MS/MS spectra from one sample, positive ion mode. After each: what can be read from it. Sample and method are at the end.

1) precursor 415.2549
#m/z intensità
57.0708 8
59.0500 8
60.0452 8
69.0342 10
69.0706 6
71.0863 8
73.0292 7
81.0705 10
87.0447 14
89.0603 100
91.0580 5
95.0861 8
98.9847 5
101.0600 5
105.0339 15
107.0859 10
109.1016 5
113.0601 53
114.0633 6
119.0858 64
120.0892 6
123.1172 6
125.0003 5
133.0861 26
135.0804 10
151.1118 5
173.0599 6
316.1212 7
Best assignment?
Low-mass fragments fit 133.0861 C6H13O3+, 123.1172 C9H15+, 119.0858 C9H11+, 113.0601 C6H9O2+, 109.1016 C8H13+, 107.0859 C8H11+, 95.0861 C7H11+, 89.0603 C4H9O2+, 87.0447 C4H7O2+, 81.0705 C6H9+, 73.0292 C3H5O2+, 71.0863 C5H11+, 69.0706 C5H9+, 69.0342 C4H5O+, 60.0452 C2H6NO+, 59.0500 C3H7O+. Elutes at 887 s.

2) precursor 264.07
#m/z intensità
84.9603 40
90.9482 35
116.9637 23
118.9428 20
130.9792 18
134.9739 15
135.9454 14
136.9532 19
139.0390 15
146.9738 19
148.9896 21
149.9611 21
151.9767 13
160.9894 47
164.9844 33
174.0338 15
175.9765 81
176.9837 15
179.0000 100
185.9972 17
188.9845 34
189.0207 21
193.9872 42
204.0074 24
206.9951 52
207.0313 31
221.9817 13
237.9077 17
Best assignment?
Probably not a sample metabolite as such: iron adduct ion, FeC7H20N4OS+. (p = 0.81). Elutes at 890 s.

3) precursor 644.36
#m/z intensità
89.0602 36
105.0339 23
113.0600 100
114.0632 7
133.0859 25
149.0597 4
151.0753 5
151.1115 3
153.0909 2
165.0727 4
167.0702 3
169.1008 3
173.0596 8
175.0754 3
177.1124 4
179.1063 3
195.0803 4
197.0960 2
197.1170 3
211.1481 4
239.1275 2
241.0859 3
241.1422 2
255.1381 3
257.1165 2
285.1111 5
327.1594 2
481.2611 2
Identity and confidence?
Low-mass fragments fit 113.0600 C6H9O2+, 89.0602 C4H9O2+. Elutes at 895 s.

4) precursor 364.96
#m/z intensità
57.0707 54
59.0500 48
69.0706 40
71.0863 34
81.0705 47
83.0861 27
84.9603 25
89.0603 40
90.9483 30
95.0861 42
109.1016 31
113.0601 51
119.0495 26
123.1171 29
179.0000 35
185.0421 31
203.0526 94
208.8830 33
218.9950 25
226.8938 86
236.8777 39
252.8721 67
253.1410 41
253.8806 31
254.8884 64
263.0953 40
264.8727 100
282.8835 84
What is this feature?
Low-mass fragments fit 123.1171 C9H15+, 113.0601 C6H9O2+, 109.1016 C8H13+, 95.0861 C7H11+, 89.0603 C4H9O2+, 83.0861 C6H11+, 81.0705 C6H9+, 71.0863 C5H11+, 69.0706 C5H9+, 59.0500 C3H7O+. Elutes at 893 s.

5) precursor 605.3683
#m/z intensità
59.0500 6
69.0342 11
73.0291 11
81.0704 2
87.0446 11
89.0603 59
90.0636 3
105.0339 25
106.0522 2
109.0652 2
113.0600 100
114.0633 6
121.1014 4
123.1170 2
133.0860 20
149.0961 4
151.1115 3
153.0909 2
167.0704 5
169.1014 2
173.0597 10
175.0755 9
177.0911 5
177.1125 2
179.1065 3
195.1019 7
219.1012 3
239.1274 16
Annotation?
Low-mass fragments fit 113.0600 C6H9O2+, 89.0603 C4H9O2+, 87.0446 C4H7O2+, 73.0291 C3H5O2+, 69.0342 C4H5O+, 59.0500 C3H7O+. Elutes at 891 s.

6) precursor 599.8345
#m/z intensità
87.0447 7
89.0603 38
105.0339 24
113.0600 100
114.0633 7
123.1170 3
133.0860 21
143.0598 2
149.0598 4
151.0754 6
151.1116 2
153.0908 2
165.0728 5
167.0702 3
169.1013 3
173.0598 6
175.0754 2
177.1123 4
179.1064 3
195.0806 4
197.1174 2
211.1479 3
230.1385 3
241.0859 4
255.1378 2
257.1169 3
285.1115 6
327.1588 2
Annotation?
Low-mass fragments fit 113.0600 C6H9O2+, 89.0603 C4H9O2+, 87.0447 C4H7O2+. Elutes at 897 s.

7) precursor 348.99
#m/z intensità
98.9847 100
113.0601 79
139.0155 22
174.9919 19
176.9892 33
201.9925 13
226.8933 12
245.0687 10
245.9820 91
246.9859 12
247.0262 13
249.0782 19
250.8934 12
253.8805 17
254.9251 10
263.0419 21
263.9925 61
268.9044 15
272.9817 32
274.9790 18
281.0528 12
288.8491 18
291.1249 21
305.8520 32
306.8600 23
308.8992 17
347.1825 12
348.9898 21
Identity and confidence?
Low-mass fragments fit 113.0601 C6H9O2+. Elutes at 899 s.

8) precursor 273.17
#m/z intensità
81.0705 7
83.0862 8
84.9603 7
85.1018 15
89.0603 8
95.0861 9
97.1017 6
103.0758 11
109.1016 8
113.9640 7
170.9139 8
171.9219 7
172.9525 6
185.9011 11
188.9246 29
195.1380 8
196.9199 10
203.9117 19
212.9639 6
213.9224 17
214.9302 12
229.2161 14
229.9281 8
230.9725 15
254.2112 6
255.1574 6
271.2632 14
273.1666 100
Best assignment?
Low-mass fragments fit 109.1016 C8H13+, 103.0758 C5H11O2+, 97.1017 C7H13+, 95.0861 C7H11+, 89.0603 C4H9O2+, 85.1018 C6H13+, 83.0862 C6H11+, 81.0705 C6H9+. Elutes at 890 s.

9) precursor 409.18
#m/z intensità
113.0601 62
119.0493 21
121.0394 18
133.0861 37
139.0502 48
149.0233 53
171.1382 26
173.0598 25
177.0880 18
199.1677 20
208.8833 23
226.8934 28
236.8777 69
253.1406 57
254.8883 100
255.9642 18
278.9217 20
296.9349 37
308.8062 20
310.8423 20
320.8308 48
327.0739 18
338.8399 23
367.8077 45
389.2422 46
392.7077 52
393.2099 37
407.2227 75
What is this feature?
Low-mass fragments fit 139.0502 C6H7N2O2+, 133.0861 C6H13O3+, 113.0601 C6H9O2+. Elutes at 891 s.

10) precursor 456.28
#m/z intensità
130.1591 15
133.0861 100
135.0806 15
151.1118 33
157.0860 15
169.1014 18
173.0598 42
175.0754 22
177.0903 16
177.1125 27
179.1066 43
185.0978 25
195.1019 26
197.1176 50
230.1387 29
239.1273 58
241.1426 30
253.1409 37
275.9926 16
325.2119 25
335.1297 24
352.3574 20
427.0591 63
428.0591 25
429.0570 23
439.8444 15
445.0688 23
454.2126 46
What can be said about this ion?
Low-mass fragments fit 169.1014 C13H13+, 133.0861 C6H13O3+, 130.1591 C8H20N+. Elutes at 896 s.

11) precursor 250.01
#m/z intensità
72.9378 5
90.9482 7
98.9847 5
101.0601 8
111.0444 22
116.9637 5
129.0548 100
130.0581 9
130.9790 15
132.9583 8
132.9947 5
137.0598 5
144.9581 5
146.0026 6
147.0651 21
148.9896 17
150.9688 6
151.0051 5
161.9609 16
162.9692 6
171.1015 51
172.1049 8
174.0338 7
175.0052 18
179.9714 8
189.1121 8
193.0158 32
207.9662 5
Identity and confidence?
Low-mass fragments fit 129.0548 C6H9O3+, 111.0444 C6H7O2+, 101.0601 C5H9O2+. Elutes at 898 s.

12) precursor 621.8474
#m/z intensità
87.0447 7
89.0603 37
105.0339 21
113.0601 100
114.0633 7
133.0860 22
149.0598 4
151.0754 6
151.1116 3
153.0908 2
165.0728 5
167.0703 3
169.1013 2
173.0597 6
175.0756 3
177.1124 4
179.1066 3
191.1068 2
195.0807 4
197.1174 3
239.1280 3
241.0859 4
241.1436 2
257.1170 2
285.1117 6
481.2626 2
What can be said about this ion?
Low-mass fragments fit 113.0601 C6H9O2+, 89.0603 C4H9O2+, 87.0447 C4H7O2+. Elutes at 894 s.

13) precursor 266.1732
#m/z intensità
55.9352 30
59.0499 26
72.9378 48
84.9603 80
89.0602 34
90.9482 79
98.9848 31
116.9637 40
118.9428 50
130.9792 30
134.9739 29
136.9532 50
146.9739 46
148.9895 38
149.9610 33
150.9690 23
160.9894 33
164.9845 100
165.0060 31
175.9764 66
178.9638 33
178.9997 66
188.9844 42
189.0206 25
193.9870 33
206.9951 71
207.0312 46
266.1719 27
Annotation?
Low-mass fragments fit 89.0602 C4H9O2+, 59.0499 C3H7O+. Elutes at 898 s.

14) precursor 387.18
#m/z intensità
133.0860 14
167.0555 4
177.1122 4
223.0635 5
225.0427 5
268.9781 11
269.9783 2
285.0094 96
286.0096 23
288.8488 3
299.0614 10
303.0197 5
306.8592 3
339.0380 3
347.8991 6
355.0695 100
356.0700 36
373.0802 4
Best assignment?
Likely siloxane background ion. (p = 0.95). Elutes at 896 s.

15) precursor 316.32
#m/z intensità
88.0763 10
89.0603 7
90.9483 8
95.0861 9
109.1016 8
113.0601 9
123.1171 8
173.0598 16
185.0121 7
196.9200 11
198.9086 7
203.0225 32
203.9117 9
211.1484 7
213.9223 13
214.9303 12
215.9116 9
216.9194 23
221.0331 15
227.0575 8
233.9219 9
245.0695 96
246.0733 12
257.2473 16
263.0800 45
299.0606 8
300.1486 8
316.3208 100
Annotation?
Low-mass fragments fit 113.0601 C6H9O2+, 109.1016 C8H13+, 95.0861 C7H11+, 89.0603 C4H9O2+, 88.0763 C4H10NO+. Elutes at 899 s.

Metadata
Organism or sample type: Theonella swinhoei
Mass spectrometer: Q Exactive
Preparation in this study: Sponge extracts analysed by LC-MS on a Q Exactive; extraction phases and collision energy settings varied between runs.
Project: Theonella swinhoei (white chemotype)
Repository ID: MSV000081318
